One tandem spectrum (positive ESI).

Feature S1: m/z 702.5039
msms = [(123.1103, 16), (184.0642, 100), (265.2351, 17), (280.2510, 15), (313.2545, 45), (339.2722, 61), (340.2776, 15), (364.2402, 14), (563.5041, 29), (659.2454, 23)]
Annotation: Ion formula probably C38H73NO8P+. Elutes at 10.4 min.
Peak formulas, by exact mass: 563.5041 C36H67O4+

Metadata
Organism or sample type: Homo sapiens
MS platform: maXis
Material: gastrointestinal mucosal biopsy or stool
Method: organic extract, maXis
Dataset: Human dataset
Tags: Human, Gastrointestinal tract
MassIVE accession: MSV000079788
